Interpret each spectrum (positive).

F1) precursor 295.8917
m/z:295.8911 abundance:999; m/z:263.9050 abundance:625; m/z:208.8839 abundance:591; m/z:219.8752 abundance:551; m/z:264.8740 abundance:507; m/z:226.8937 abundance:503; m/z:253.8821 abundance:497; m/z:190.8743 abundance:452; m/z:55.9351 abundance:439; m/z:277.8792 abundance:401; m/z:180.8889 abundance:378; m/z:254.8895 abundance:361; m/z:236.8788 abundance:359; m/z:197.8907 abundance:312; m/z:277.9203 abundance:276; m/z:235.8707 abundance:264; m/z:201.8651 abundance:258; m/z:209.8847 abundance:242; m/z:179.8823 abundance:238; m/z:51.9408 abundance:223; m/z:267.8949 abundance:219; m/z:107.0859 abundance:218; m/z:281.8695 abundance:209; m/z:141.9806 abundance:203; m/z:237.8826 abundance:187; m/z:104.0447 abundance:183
Reads as inorganic or metal-containing ion. Estimated probability 0.80. The spectrum may be mixed. Retention 223 s. Collision energy 40.

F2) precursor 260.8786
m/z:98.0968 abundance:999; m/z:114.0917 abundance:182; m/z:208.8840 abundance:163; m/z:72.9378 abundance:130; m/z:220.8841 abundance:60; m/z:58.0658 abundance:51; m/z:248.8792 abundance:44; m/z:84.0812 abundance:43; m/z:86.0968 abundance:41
By mass alone: 58.0658 C3H8N+. No confident formula. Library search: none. The spectrum may be mixed. Retention 221 s. Collision energy 40.

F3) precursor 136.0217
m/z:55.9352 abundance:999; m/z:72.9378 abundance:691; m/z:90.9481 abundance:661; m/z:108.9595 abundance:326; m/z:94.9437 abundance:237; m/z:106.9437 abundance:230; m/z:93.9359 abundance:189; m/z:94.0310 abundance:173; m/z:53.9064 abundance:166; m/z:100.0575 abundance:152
Reads as inorganic or metal-containing ion. Estimated probability 0.80. The spectrum may be mixed. Retention 221 s. Collision energy 40.

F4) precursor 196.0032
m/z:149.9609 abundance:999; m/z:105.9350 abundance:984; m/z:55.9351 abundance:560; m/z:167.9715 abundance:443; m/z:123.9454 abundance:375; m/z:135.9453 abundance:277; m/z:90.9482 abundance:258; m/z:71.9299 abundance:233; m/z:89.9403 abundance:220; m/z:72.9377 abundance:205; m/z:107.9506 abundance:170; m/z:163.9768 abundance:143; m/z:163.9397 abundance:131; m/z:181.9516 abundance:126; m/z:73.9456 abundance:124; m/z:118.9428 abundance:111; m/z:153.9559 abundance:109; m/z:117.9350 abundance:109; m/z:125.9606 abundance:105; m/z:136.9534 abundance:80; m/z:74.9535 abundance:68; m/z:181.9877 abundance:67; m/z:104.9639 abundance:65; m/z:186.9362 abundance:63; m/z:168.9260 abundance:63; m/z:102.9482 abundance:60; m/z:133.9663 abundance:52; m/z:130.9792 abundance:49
Reads as inorganic or metal-containing ion. Estimated probability 0.80. Retention 222 s. Collision energy 40.

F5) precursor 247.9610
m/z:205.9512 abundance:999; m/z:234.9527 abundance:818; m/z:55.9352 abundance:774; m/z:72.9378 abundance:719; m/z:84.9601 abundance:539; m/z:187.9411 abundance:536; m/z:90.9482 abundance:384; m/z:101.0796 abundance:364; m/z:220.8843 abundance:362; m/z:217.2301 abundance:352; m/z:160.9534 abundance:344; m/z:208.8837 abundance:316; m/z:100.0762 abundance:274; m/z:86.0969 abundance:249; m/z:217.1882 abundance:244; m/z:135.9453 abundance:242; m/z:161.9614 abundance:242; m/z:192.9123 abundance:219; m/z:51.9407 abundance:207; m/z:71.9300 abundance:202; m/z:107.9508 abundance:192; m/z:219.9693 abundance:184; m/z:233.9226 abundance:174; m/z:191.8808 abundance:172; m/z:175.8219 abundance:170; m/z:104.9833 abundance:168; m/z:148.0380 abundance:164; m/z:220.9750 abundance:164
Reads as inorganic or metal-containing ion. Estimated probability 0.80. The spectrum may be mixed. Retention 221 s. Collision energy 40.

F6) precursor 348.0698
m/z:136.0619 abundance:999 id:C5H6N5+; m/z:215.2376 abundance:269; m/z:300.9721 abundance:121; m/z:303.8491 abundance:115; m/z:215.2757 abundance:110; m/z:151.0396 abundance:81; m/z:226.9979 abundance:76 id:C6H4N4O4P+ loss of C4H11NO3; m/z:329.8158 abundance:73; m/z:306.9948 abundance:70; m/z:58.9862 abundance:60
Ion formula probably C10H15N5O7P+. Estimated probability 0.66. Retention 223 s. Collision energy 40.
Ranked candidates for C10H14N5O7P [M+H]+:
2'-Adenylic acid, Nc1ncnc2c1ncn2C1OC(CO)C(O)C1OP(=O)(O)O 30%
something else 70%

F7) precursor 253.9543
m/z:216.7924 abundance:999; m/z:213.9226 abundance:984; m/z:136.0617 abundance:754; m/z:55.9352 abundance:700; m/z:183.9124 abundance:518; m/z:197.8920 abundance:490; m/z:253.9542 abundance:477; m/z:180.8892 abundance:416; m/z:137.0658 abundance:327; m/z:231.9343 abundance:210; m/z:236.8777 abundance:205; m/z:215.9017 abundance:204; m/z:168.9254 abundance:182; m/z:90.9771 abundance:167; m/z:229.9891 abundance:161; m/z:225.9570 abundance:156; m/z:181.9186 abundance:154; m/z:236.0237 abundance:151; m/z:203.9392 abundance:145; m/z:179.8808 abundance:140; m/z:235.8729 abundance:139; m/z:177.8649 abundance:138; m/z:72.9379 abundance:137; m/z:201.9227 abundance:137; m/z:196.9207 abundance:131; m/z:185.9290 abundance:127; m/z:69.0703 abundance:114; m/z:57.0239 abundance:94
Reads as inorganic or metal-containing ion. Estimated probability 0.80. The spectrum may be mixed. Retention 221 s. Collision energy 40.

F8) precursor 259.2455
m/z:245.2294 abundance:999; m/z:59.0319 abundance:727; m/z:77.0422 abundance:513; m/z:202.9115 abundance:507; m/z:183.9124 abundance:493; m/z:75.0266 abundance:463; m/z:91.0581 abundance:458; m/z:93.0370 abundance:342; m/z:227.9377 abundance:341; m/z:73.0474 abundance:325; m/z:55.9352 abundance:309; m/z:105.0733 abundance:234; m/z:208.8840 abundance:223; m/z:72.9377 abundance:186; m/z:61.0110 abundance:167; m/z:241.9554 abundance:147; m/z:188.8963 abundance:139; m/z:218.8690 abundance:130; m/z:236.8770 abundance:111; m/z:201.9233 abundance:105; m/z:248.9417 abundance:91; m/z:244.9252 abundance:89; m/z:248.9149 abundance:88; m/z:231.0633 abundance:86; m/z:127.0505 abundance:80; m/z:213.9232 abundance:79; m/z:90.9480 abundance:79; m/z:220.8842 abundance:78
No confident formula. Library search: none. Retention 221 s. Collision energy 40.

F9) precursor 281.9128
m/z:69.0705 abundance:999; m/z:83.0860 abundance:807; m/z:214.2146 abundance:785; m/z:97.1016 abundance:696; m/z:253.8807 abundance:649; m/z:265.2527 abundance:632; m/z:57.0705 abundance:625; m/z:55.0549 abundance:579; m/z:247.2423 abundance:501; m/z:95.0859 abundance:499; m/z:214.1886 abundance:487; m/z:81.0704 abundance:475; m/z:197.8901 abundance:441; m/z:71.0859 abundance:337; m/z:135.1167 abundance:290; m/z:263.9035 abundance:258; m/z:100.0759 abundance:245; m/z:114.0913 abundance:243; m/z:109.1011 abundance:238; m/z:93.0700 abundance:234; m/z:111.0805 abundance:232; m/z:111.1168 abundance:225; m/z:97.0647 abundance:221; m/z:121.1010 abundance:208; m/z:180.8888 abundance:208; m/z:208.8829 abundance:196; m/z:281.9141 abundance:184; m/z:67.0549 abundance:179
By mass alone: 81.0704 C6H9+, 71.0859 C5H11+, 69.0705 C5H9+, 67.0549 C5H7+, 57.0705 C4H9+, 55.0549 C4H7+. No confident formula. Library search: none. The spectrum may be mixed. Retention 222 s. Collision energy 40.

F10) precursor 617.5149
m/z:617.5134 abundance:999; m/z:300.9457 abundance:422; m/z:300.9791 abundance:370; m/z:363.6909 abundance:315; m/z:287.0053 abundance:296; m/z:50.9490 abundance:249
Reads as inorganic or metal-containing ion. Estimated probability 0.65. Retention 221 s. Collision energy 40.

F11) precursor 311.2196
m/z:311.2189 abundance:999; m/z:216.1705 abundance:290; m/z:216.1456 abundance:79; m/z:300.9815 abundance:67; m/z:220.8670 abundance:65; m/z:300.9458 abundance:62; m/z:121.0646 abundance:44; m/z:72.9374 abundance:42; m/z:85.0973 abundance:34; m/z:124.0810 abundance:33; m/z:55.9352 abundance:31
Ion formula probably C16H32NaO4+. Another ion of the same compound would help confirm this. Retention 220 s. Collision energy 40.

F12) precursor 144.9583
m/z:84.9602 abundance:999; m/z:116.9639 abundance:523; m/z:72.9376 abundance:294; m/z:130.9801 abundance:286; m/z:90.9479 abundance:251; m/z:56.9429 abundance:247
Reads as inorganic or metal-containing ion. Estimated probability 0.80. The spectrum may be mixed. Retention 220 s. Collision energy 40.

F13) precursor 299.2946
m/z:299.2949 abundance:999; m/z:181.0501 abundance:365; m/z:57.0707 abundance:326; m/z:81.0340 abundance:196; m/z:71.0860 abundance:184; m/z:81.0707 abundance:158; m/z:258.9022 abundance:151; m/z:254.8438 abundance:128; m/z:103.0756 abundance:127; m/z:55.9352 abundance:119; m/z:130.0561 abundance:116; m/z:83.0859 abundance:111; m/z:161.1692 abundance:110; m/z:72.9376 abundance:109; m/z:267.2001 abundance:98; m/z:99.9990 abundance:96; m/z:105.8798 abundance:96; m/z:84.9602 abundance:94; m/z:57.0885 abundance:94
Ion formula probably C19H39O2+. Retention 220 s. Collision energy 40.

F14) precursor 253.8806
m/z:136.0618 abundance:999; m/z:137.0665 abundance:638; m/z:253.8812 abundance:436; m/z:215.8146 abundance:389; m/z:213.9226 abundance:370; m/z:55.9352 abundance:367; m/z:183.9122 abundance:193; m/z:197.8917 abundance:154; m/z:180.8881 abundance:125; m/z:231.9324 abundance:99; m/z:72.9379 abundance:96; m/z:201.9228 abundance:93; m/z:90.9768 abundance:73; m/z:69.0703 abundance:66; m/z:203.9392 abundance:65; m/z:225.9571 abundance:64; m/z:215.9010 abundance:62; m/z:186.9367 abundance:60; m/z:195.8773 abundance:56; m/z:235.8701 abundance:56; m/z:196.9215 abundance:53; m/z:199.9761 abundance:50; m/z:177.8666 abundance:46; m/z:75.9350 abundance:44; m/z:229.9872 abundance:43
Reads as inorganic or metal-containing ion. Estimated probability 0.80. The spectrum may be mixed. Retention 220 s. Collision energy 40.

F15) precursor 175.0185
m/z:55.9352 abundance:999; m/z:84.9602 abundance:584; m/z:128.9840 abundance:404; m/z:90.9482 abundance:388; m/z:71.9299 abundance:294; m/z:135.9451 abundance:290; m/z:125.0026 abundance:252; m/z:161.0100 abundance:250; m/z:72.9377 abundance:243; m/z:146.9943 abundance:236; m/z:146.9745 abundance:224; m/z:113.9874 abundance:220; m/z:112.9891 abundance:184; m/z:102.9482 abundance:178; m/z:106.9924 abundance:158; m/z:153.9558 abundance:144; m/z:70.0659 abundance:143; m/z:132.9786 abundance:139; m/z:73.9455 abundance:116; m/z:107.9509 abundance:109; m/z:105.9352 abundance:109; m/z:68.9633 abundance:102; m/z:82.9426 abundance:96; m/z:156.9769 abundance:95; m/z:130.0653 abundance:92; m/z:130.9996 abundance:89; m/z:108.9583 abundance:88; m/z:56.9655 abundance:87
Reads as inorganic or metal-containing ion. Estimated probability 0.80. The spectrum may be mixed. Retention 222 s. Collision energy 40.

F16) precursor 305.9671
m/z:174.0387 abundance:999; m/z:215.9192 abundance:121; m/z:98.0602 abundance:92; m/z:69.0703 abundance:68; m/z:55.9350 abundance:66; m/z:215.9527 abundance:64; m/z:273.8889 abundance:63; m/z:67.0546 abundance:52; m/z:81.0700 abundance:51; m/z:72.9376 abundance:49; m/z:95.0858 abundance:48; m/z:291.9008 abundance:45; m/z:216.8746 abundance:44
By mass alone: 81.0700 C6H9+, 69.0703 C5H9+, 67.0546 C5H7+. No confident formula. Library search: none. The spectrum may be mixed. Retention 221 s. Collision energy 40.

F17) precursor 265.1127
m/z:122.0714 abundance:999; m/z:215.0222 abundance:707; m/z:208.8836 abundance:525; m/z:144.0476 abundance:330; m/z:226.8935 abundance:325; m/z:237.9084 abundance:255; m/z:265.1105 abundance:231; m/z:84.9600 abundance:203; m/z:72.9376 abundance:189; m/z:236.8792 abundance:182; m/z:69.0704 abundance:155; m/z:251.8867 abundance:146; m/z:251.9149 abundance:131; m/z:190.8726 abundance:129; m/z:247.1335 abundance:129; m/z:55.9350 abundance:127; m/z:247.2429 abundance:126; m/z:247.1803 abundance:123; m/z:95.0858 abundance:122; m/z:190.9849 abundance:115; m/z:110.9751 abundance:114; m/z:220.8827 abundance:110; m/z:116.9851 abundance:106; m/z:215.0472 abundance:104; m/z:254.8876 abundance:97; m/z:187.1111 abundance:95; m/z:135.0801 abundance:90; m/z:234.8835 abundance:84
Ion formula probably C12H17N4OS+. A better scan would help confirm this. Much of the strong signal is not assigned to this ion. The spectrum may be mixed. Retention 221 s. Collision energy 40.

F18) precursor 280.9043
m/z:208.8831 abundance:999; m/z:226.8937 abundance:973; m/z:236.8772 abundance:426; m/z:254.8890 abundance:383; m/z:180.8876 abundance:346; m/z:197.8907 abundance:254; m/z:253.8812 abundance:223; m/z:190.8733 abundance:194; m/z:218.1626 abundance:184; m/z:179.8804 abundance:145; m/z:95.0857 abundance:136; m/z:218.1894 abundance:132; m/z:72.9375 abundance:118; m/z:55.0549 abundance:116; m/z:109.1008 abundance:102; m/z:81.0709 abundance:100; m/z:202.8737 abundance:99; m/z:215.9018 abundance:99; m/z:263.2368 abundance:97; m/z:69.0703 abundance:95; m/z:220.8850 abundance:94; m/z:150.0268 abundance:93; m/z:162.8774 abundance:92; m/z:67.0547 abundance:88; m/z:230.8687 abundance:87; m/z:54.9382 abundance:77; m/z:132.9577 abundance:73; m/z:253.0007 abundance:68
Reads as inorganic or metal-containing ion. Estimated probability 0.80. The spectrum may be mixed. Retention 222 s. Collision energy 40.

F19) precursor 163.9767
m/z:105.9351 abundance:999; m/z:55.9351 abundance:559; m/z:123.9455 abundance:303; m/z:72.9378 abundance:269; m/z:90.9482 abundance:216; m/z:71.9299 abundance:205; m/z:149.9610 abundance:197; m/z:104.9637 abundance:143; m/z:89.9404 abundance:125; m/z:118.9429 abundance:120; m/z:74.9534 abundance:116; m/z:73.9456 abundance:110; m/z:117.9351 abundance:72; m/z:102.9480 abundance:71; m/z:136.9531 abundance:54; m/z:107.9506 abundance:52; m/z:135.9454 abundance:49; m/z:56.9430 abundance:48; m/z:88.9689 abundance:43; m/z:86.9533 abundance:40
Reads as inorganic or metal-containing ion. Estimated probability 0.80. Retention 221 s. Collision energy 40.

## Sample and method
Species: Triticum aestivum
Mass spectrometer: Thermo Q Exactive HF-X Orbitrap
Material: grain
Extract: 80% methanol
Strain: Zhengmai 7698
Method: positive polarity, C18
This injection: sample source: wheat grains; cultivar: ZM7698
Study: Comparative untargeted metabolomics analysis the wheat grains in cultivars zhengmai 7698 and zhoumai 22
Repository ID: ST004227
